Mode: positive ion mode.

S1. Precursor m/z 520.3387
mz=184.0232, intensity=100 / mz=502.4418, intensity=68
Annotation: Tentative composition C26H51NO7P+. This scan alone may not settle the call. RT = 4881 s Collision energy 35.

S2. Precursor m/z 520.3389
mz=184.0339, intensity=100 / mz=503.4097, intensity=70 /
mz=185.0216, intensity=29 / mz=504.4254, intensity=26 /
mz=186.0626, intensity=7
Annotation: Tentative composition C26H51NO7P+. This scan alone may not settle the call. Some main peaks are unassigned, so the spectrum may be mixed. RT = 4883 s Collision energy 35.

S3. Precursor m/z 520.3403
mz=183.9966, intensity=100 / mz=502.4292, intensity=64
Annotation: Tentative composition C26H51NO7P+. This scan alone may not settle the call. Some main peaks are unassigned, so the spectrum may be mixed. RT = 4899 s Collision energy 35.

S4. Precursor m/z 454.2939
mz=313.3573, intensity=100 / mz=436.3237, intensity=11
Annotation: Tentative composition C21H45NO7P+. This scan alone may not settle the call. Some main peaks are unassigned, so the spectrum may be mixed. RT = 4900 s Collision energy 35.

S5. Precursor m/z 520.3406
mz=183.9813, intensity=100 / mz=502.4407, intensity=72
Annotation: Tentative composition C26H51NO7P+. This scan alone may not settle the call. Some main peaks are unassigned, so the spectrum may be mixed. RT = 4902 s Collision energy 35.

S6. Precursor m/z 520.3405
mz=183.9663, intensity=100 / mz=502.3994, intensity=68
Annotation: Tentative composition C26H51NO7P+. This scan alone may not settle the call. Some main peaks are unassigned, so the spectrum may be mixed. RT = 4904 s Collision energy 35.

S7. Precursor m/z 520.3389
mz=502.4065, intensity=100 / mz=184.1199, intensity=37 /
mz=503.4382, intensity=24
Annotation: Tentative composition C26H51NO7P+. This scan alone may not settle the call. Some main peaks are unassigned, so the spectrum may be mixed. RT = 4950 s Collision energy 35.

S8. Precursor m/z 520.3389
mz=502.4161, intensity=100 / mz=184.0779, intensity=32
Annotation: Tentative composition C26H51NO7P+. Some main peaks are unassigned, so the spectrum may be mixed. RT = 4952 s Collision energy 35.

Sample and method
Listed for the study as a whole: Petroselinum crispum, blank sample
MS platform: LTQ-FT (Thermo Fisher Scientific)
Sample metadata: cultivar: Paramount; tissue: root; organism: Petroselinum crispum
Project: LC-MS analysis of parsley
Repository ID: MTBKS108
